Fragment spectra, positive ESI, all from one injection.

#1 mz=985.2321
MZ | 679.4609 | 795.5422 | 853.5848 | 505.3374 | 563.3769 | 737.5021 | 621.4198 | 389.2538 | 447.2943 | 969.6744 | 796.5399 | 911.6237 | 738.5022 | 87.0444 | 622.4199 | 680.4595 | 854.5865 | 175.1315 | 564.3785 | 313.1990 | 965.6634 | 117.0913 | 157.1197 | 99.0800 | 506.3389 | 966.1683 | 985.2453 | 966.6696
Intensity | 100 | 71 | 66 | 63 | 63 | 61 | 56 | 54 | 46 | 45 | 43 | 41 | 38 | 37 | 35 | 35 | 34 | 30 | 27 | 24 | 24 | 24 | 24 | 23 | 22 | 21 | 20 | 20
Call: By mass alone: 117.0913 C6H13O2+, 87.0444 C4H7O2+. Formula: undetermined. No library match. Retention time: 602 s.

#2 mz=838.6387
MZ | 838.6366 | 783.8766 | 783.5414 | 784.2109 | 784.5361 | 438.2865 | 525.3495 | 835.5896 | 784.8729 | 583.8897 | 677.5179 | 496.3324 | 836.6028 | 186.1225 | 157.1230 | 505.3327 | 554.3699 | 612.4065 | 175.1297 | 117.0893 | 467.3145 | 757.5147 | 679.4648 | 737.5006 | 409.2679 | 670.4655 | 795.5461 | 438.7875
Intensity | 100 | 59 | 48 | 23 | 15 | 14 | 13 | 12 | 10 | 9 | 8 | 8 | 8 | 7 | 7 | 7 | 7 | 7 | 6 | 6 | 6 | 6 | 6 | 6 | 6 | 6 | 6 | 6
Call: Tentative composition C46H89NNaO10+. This ion alone may not settle the call. Much of the strong signal is not assigned to this ion. Retention time: 592 s.

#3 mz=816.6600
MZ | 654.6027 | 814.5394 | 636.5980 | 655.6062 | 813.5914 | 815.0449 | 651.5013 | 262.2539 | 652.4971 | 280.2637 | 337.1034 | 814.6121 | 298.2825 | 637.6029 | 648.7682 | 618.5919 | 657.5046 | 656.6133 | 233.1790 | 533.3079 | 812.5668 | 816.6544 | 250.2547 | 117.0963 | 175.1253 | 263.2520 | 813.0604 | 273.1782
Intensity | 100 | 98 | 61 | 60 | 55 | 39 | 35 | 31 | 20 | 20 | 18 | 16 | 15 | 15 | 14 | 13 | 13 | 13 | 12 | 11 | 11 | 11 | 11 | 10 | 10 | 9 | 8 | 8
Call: Composition C46H90NO10+; not identified further. This scan alone may not settle the call. Retention time: 592 s.

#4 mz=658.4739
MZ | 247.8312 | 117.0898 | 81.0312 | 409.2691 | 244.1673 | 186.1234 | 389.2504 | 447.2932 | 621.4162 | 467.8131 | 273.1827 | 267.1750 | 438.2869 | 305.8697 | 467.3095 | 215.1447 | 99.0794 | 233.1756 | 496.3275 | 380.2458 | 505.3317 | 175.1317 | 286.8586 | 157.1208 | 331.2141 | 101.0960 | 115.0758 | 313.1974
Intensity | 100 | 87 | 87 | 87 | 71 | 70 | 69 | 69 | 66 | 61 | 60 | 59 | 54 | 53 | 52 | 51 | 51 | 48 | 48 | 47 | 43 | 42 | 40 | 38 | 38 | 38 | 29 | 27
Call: By mass alone: 115.0758 C6H11O2+, 101.0960 C6H13O+. Formula: undetermined. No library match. Retention time: 601 s.

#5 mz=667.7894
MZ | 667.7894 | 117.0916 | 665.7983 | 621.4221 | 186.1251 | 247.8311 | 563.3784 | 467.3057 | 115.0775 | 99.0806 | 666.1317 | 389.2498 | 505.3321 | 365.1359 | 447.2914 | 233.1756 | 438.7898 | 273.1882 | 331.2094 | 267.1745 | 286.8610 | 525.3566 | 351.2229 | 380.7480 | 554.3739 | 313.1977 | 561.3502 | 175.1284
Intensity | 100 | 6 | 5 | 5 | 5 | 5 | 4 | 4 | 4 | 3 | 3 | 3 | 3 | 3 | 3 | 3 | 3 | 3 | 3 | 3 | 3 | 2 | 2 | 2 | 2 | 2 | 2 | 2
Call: Likely inorganic or metal-containing ion. This scan alone may not settle the call. Retention time: 595 s.

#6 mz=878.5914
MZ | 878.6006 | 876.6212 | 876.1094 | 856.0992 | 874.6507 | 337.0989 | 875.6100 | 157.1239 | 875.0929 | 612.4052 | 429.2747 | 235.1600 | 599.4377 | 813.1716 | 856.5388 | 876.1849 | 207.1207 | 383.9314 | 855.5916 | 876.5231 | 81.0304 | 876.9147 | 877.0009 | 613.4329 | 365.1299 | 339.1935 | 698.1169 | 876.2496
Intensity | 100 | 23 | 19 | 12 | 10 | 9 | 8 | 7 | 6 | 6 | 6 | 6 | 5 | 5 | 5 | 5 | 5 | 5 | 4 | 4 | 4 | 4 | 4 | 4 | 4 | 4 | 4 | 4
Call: Formula: undetermined. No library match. Retention time: 600 s.

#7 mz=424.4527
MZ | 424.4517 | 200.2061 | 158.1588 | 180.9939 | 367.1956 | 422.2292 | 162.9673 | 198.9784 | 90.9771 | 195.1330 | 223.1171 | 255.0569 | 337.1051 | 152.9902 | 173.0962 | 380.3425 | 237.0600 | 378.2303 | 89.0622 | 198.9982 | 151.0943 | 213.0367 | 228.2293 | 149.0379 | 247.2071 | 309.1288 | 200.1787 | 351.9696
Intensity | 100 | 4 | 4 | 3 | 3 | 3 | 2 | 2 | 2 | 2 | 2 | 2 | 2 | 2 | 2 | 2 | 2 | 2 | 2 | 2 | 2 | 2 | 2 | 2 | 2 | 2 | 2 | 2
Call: Tentative composition C28H58NO+. This scan alone may not settle the call. Retention time: 596 s.

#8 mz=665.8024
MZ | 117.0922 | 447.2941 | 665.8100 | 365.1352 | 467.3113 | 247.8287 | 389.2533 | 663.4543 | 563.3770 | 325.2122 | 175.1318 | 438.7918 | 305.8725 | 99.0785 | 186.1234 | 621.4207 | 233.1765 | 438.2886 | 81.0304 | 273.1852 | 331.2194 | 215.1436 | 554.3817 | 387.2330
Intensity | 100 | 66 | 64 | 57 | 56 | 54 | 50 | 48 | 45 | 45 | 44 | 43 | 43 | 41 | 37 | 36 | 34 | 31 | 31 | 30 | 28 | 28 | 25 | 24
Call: Likely inorganic or metal-containing ion. This scan alone may not settle the call. Retention time: 595 s.

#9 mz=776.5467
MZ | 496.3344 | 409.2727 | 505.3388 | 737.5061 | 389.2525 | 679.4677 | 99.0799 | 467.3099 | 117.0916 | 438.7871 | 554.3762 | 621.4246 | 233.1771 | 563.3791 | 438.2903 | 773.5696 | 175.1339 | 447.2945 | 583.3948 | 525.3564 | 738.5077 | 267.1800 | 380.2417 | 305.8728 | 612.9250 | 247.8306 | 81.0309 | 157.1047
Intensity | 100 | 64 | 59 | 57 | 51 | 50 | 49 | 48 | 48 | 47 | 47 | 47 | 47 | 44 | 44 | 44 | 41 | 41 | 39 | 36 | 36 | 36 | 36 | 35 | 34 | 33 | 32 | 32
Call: By mass alone: 117.0916 C6H13O2+. Formula: undetermined. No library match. Retention time: 591 s.

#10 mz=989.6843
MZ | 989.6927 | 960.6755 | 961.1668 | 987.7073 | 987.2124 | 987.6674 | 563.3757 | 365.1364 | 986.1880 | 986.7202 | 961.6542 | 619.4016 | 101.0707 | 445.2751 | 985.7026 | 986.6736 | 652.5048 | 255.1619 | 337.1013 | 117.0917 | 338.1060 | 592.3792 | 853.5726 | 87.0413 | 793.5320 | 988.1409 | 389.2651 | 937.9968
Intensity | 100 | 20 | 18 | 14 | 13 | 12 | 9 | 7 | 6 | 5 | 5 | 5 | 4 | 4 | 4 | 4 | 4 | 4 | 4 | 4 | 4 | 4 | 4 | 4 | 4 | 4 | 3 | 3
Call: Mass differences fit C2H4 to 961.6542. By mass alone: 101.0707 C4H9N2O+. Formula: undetermined. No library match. Retention time: 590 s.

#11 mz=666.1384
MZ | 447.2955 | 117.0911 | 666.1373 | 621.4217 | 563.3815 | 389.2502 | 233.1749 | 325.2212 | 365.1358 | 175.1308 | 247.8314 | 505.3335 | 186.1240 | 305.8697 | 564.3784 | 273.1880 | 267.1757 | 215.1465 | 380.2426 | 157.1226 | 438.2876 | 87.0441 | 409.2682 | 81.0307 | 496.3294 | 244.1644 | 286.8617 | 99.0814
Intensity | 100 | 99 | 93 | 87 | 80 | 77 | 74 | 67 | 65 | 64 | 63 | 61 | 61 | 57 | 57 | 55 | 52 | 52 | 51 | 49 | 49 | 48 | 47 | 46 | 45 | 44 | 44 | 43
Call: Likely inorganic or metal-containing ion. This scan alone may not settle the call. Retention time: 597 s.

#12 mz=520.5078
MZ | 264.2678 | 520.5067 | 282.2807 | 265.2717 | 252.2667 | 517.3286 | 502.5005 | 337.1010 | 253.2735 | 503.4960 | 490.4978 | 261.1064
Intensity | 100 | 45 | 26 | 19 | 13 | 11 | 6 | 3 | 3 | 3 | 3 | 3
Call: Composition C34H66NO2+; not identified further. Likely class: Sphingolipids. This scan alone may not settle the call. Retention time: 594 s.
Assigned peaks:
520.5067 C34H66NO2+ precursor
264.2678 C18H34N+

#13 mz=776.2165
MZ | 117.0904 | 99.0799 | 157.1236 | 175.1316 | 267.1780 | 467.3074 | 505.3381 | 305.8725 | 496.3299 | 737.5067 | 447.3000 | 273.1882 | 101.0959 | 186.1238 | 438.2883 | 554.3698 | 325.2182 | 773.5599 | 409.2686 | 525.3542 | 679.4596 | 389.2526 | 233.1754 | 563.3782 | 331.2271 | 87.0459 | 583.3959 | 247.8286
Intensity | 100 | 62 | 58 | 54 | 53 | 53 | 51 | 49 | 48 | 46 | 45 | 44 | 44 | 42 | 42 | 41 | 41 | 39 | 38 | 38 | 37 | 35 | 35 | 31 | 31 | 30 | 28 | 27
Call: By mass alone: 101.0959 C6H13O+. Formula: undetermined. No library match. Retention time: 590 s.

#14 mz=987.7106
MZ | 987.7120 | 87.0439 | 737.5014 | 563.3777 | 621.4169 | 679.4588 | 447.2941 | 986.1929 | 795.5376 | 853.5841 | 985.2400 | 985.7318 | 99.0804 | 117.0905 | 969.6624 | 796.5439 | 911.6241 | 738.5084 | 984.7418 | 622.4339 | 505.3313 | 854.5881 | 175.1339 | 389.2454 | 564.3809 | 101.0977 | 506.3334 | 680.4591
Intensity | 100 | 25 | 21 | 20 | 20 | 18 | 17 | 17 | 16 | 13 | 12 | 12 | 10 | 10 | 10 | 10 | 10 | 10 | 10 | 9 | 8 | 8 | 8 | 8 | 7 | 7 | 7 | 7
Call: By mass alone: 99.0804 C6H11O+, 87.0439 C4H7O2+. Formula: undetermined. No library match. Retention time: 598 s.

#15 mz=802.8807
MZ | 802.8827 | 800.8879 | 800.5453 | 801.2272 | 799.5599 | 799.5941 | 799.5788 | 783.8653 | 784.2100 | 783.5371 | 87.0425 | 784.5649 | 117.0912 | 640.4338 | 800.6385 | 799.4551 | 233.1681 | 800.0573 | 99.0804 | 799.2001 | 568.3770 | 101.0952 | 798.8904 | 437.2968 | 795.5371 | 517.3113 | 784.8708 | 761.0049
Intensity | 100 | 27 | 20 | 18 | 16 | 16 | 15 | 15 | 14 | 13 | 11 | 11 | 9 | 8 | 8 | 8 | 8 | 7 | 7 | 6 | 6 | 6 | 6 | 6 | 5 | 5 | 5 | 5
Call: By mass alone: 117.0912 C6H13O2+, 99.0804 C6H11O+. Formula: undetermined. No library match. Retention time: 602 s.

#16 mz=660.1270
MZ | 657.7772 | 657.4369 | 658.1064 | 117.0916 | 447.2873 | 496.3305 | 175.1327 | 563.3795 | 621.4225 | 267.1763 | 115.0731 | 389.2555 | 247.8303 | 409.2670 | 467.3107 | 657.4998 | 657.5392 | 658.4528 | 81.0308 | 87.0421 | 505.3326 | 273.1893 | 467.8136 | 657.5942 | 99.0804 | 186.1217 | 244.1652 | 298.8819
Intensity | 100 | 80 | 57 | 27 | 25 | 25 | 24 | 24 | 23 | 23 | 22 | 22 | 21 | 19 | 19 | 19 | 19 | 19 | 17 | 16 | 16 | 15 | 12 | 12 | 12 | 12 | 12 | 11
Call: By mass alone: 117.0916 C6H13O2+, 99.0804 C6H11O+. Formula: undetermined. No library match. Retention time: 596 s.

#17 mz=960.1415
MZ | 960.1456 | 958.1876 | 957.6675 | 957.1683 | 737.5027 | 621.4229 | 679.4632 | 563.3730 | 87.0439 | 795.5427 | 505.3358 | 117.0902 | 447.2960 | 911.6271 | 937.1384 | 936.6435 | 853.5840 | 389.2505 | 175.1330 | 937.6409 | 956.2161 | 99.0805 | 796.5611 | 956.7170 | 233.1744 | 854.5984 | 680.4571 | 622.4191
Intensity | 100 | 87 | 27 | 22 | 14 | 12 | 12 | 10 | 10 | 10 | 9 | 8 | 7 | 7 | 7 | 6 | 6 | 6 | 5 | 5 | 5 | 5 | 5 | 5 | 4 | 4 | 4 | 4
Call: By mass alone: 99.0805 C6H11O+, 87.0439 C4H7O2+. Formula: undetermined. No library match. Retention time: 591 s.

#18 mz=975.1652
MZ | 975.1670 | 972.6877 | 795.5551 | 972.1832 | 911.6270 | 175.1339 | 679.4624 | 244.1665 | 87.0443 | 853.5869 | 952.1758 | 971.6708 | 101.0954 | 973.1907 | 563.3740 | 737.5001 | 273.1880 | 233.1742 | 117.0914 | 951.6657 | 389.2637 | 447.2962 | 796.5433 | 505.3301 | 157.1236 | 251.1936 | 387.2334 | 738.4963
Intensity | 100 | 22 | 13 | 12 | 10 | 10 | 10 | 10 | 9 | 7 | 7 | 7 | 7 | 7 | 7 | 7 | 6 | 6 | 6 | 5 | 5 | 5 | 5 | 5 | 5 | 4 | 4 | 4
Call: By mass alone: 117.0914 C6H13O2+, 87.0443 C4H7O2+. Formula: undetermined. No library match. Retention time: 597 s.

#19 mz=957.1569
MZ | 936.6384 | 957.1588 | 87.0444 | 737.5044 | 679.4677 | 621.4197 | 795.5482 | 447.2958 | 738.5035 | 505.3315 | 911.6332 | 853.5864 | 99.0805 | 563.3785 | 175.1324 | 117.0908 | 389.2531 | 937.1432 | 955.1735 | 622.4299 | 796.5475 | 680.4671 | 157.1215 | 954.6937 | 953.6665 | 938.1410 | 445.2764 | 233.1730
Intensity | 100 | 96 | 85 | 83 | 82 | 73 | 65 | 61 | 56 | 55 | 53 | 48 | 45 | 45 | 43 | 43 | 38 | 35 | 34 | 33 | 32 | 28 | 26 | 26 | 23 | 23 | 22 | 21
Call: By mass alone: 117.0908 C6H13O2+, 99.0805 C6H11O+, 87.0444 C4H7O2+. Formula: undetermined. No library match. Retention time: 593 s.

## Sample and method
Source: Homo sapiens
Acquired on: maXis
Material: feces
Dataset: Danone fermentation study
MassIVE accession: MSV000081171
